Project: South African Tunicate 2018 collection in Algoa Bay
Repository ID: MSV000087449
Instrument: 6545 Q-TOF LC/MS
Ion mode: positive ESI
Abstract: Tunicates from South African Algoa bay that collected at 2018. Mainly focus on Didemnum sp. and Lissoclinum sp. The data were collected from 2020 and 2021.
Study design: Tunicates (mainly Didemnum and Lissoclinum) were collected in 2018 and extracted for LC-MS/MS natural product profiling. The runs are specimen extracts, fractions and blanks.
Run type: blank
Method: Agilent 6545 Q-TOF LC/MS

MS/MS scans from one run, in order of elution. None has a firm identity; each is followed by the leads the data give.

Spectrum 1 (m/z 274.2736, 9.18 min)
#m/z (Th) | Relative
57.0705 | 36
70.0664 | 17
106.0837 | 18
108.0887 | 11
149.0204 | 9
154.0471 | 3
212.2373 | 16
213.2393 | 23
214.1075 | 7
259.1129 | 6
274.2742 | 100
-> [M+H]+ of C16H35NO2; a weak lead is Lauryldiethanolamine, CCCCCCCCCCCCN(CCO)CCO or something close to it.

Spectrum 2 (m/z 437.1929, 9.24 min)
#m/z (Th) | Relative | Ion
57.0689 | 24 | C4H9+
69.0687 | 18 | 
71.0443 | 30 | 
71.0854 | 36 | C5H11+
89.0596 | 100 | 
119.0837 | 31 | 
165.0535 | 9 | 
187.1125 | 3 | 
308.1281 | 2 | 
-> [M+Na]+ of C24H30O6; a weak lead is Eplerenone, COC(=O)C1CC2=CC(=O)CCC2(C)C23OC2CC2(C)C(CCC24CCC(=O)O4)C13 or something close to it. A better scan would help confirm this. Estimated probability 0.55.
Structure candidates for C24H30O6 [M+Na]+, most likely first: 0.28 Eplerenone, COC(=O)C1CC2=CC(=O)CCC2(C)C23OC2CC2(C)C(CCC24CCC(=O)O4)C13; 0.72 something else

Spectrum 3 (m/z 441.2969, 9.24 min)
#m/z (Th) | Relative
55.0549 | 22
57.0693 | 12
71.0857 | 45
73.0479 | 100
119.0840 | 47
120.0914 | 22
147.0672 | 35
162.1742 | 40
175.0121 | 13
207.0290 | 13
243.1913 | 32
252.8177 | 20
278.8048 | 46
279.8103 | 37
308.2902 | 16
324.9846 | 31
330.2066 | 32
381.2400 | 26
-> Tentative composition C26H42NaO4+. A better scan would help confirm this. Some main peaks are unassigned, so the spectrum may be mixed.

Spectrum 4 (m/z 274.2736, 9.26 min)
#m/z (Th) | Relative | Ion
55.0528 | 16 | 
57.0704 | 33 | C4H9+
58.0630 | 18 | 
69.0679 | 3 | 
70.0647 | 100 | C4H8N+
71.0692 | 18 | 
80.0489 | 17 | 
88.0760 | 22 | C4H10NO+
92.0569 | 45 | 
106.0860 | 31 | C4H12NO2+
115.0567 | 6 | 
186.0551 | 12 | 
231.1046 | 6 | 
245.1168 | 7 | 
-> C16H36NO2+; most likely C16H35NO2 as [M+H]+. No structure assigned. Estimated probability 0.88.
Structure candidates, most likely first: 0.44 Lauryldiethanolamine, CCCCCCCCCCCCN(CCO)CCO as [M+H]+; 0.09 Palmitic acid, CCCCCCCCCCCCCCCC(=O)O as [M+NH4]+; 0.47 something else

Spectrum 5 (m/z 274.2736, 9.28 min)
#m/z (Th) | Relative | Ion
57.0689 | 100 | C4H9+
68.0486 | 58 | C4H6N+
91.0544 | 24 | 
94.0647 | 84 | 
260.1317 | 31 | 
-> [M+H]+ of C16H35NO2; a weak lead is Lauryldiethanolamine, CCCCCCCCCCCCN(CCO)CCO or something close to it. A better scan would help confirm this. Estimated probability 0.51.
Structure candidates, most likely first: 0.51 Lauryldiethanolamine, CCCCCCCCCCCCN(CCO)CCO as [M+H]+; 0.13 Palmitic acid, CCCCCCCCCCCCCCCC(=O)O as [M+NH4]+; 0.36 something else

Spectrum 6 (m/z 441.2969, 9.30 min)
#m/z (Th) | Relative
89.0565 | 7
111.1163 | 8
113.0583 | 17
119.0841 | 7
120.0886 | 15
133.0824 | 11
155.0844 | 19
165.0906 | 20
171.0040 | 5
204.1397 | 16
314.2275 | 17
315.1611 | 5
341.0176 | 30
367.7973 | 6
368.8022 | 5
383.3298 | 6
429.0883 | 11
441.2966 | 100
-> Composition C26H42NaO4+; not identified further. A better scan would help confirm this.

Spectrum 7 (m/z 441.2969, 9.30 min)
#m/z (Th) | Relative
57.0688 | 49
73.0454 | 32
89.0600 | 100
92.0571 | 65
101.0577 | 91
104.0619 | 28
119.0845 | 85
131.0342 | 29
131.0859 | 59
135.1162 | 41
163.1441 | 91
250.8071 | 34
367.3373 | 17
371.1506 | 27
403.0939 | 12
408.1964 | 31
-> Composition C26H42NaO4+; not identified further. A better scan would help confirm this.

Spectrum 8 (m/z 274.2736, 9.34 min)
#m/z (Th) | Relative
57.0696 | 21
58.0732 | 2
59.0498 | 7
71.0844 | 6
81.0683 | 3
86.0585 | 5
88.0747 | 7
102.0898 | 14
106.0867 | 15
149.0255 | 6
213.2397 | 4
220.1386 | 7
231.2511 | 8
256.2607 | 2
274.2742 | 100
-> C16H36NO2+; most likely C16H35NO2 as [M+H]+. No structure assigned.

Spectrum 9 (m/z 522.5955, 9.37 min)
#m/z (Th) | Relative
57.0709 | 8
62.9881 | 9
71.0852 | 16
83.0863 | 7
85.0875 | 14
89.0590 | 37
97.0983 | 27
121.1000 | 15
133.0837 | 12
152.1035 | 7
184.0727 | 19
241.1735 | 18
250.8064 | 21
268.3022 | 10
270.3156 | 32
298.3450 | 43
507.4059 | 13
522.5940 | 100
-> Low-mass fragments fit 89.0590 C4H9O2+, 83.0863 C6H11+, 71.0852 C5H11+. Commonly read as 89.0590 (polyethylene glycol unit), though other structures fit. No formula scored well. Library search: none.

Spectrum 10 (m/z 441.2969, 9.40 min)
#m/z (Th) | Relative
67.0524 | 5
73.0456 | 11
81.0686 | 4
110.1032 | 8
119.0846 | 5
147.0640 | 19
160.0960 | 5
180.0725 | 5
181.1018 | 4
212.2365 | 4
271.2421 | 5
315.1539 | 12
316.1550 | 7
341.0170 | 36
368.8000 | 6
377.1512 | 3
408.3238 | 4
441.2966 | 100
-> Tentative composition C26H42NaO4+. A better scan would help confirm this.

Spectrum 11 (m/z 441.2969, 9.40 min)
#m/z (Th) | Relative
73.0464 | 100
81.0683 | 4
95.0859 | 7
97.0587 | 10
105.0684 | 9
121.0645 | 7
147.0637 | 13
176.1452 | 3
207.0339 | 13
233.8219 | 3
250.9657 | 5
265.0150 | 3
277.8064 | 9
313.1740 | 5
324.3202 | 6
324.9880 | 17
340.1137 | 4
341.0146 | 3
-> Composition C26H42NaO4+; not identified further. Another ion of the same compound would help confirm this. Some main peaks are unassigned, so the spectrum may be mixed.

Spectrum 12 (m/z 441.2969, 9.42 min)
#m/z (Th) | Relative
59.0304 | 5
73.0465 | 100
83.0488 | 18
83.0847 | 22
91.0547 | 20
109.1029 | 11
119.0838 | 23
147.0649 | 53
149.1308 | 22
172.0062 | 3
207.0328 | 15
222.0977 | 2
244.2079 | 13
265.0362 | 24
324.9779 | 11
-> Tentative composition C26H42NaO4+. A better scan would help confirm this.

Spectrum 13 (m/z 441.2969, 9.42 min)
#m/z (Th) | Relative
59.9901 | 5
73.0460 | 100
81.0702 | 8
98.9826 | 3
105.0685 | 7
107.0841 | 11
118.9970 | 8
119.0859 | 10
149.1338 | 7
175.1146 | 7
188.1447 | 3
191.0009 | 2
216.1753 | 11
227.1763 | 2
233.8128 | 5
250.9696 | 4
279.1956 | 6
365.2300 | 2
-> Tentative composition C26H42NaO4+. A better scan would help confirm this. Some main peaks are unassigned, so the spectrum may be mixed.

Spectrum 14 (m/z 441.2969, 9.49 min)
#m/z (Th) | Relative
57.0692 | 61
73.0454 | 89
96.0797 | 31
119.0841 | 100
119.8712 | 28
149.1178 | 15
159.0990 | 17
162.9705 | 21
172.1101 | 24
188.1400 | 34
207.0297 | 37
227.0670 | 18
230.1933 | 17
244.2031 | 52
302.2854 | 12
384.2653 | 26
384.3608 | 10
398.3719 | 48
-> Tentative composition C26H42NaO4+. A better scan would help confirm this.

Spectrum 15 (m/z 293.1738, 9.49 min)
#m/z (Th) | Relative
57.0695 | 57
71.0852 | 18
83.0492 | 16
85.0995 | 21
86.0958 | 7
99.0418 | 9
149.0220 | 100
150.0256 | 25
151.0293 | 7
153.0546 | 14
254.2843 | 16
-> Composition C17H25O4+; not identified further. A better scan would help confirm this.

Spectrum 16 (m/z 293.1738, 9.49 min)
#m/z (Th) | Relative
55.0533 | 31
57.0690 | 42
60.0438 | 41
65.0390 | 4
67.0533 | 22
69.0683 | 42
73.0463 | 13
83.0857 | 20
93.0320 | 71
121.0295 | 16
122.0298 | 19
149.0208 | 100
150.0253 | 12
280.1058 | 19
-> Composition C17H25O4+; not identified further. A better scan would help confirm this. Some main peaks are unassigned, so the spectrum may be mixed.

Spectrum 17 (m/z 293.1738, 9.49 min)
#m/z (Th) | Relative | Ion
65.0388 | 100 | C5H5+
65.0727 | 1 | 
67.0525 | 19 | 
71.0487 | 45 | C4H7O+
93.0320 | 38 | 
121.0293 | 50 | C7H5O2+
128.0609 | 21 | 
235.1358 | 27 | 
-> C17H25O4+; most likely C17H24O4 as [M+H]+. No structure assigned. Class: Benzene and substituted derivatives. A better scan would help confirm this. Estimated probability 0.93.
Structure candidates for C17H24O4 [M+H]+, most likely first: 0.11 monoisononyl phthalate, CC(C)CCCCCCOC(=O)c1ccccc1C(=O)O; 0.07 2-nonoxycarbonylbenzoic acid, CCCCCCCCCOC(=O)c1ccccc1C(=O)O; 0.82 something else

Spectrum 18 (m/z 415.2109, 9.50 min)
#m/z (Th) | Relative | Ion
57.0696 | 73 | C4H9+
65.0387 | 25 | C5H5+
71.0836 | 17 | 
78.0440 | 18 | 
85.1001 | 11 | 
91.0538 | 37 | C7H7+
93.0324 | 12 | 
93.0691 | 14 | C7H9+
104.0606 | 17 | 
107.0852 | 28 | C8H11+
117.0678 | 13 | 
119.0848 | 100 | C9H11+
120.0885 | 10 | 
121.0271 | 41 | 
133.0886 | 10 | 
139.0905 | 14 | 
149.0225 | 63 | C8H5O3+
276.1749 | 13 | 
-> Composition C24H31O6+; not identified further. A better scan would help confirm this. Estimated probability 0.95.

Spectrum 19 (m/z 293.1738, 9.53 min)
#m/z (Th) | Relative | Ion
57.0709 | 4 | 
65.0400 | 4 | 
71.0842 | 4 | 
73.0294 | 7 | 
83.0854 | 5 | C6H11+
85.1008 | 16 | C6H13+
95.0846 | 7 | C7H11+
97.1010 | 9 | C7H13+
149.0227 | 100 | C8H5O3+
150.0251 | 22 | 
197.1348 | 3 | 
198.2205 | 8 | 
236.1984 | 4 | 
252.1389 | 2 | 
267.9284 | 6 | 
279.1584 | 4 | C16H23O4+ loss of CH2
-> [M+H]+ of C17H24O4; a weak lead is 2-nonoxycarbonylbenzoic acid, CCCCCCCCCOC(=O)c1ccccc1C(=O)O or something close to it. Class: Benzene and substituted derivatives. Estimated probability 0.51.
Structure candidates for C17H24O4 [M+H]+, most likely first: 0.18 monoisononyl phthalate, CC(C)CCCCCCOC(=O)c1ccccc1C(=O)O; 0.17 2-nonoxycarbonylbenzoic acid, CCCCCCCCCOC(=O)c1ccccc1C(=O)O; 0.65 something else

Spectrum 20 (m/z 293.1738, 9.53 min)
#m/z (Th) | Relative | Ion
55.0178 | 13 | C3H3O+
55.0548 | 2 | 
57.0688 | 14 | 
60.0440 | 10 | 
65.0394 | 43 | C5H5+
73.0457 | 16 | 
93.0340 | 19 | C6H5O+
121.0287 | 63 | C7H5O2+
133.0624 | 9 | 
149.0224 | 100 | C8H5O3+
150.0271 | 3 | 
193.0864 | 7 | C11H13O3+
212.1417 | 2 | 
-> [M+H]+ of C17H24O4; a weak lead is 2-nonoxycarbonylbenzoic acid, CCCCCCCCCOC(=O)c1ccccc1C(=O)O or something close to it. Class: Benzene and substituted derivatives. Estimated probability 0.50.
Structure candidates for C17H24O4 [M+H]+, most likely first: 0.12 monoisononyl phthalate, CC(C)CCCCCCOC(=O)c1ccccc1C(=O)O; 0.08 2-nonoxycarbonylbenzoic acid, CCCCCCCCCOC(=O)c1ccccc1C(=O)O; 0.80 something else

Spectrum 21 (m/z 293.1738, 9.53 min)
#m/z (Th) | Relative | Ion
55.0538 | 23 | C4H7+
56.0495 | 16 | 
65.0377 | 100 | C5H5+
77.0398 | 8 | 
93.0316 | 23 | 
121.0277 | 10 | C7H5O2+
-> C17H25O4+; most likely C17H24O4 as [M+H]+. No structure assigned. Class: Benzene and substituted derivatives. Estimated probability 0.95.
Structure candidates for C17H24O4 [M+H]+, most likely first: 0.14 monoisononyl phthalate, CC(C)CCCCCCOC(=O)c1ccccc1C(=O)O; 0.07 1-O-butyl 2-O-pentyl benzene-1,2-dicarboxylate, CCCCCOC(=O)c1ccccc1C(=O)OCCCC; 0.04 2-nonoxycarbonylbenzoic acid, CCCCCCCCCOC(=O)c1ccccc1C(=O)O; 0.75 something else

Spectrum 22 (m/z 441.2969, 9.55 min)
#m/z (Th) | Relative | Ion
69.0312 | 4 | C2H6NaO+
87.0258 | 1 | 
113.0618 | 2 | 
119.0852 | 1 | C9H11+
120.0888 | 3 | 
157.0244 | 1 | 
171.0030 | 2 | 
207.1731 | 1 | C14H23O+
315.1570 | 13 | C17H24NaO4+
316.1504 | 1 | 
317.1565 | 1 | 
324.3215 | 1 | 
341.0164 | 4 | 
367.8076 | 1 | 
387.2560 | 1 | 
441.2953 | 100 | C26H42NaO4+ precursor
-> Tentative composition C26H42NaO4+. Class: Benzene and substituted derivatives. Estimated probability 0.89.
Structure candidates for C26H42O4 [M+Na]+, most likely first: 0.30 Diisononyl phthalate, CC(C)CCCCCCOC(=O)c1ccccc1C(=O)OCCCCCCC(C)C; 0.11 Bis(3,5,5-trimethylhexyl) phthalate, CC(CCOC(=O)c1ccccc1C(=O)OCCC(C)CC(C)(C)C)CC(C)(C)C; 0.03 bis(4-methyloctyl) benzene-1,2-dicarboxylate, CCCCC(C)CCCOC(=O)c1ccccc1C(=O)OCCCC(C)CCCC; 0.56 something else

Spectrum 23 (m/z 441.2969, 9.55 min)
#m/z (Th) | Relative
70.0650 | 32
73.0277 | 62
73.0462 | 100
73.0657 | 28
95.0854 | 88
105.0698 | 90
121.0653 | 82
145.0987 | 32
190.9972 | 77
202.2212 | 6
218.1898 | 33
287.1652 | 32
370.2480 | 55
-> Low-mass fragments fit 121.0653 C8H9O+, 105.0698 C8H9+, 95.0854 C7H11+, 73.0277 C3H5O2+, 70.0650 C4H8N+. Commonly read as 70.0650 (proline immonium), though other structures fit. No formula scored well. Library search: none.

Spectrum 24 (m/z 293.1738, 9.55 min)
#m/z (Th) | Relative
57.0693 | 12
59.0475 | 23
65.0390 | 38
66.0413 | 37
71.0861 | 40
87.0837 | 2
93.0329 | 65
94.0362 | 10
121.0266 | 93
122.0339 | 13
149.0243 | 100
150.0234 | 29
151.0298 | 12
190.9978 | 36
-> Composition C17H25O4+; not identified further. A better scan would help confirm this.

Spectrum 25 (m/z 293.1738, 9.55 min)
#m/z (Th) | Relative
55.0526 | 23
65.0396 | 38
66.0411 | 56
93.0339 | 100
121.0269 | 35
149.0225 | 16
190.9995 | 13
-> Tentative composition C17H25O4+. A better scan would help confirm this.
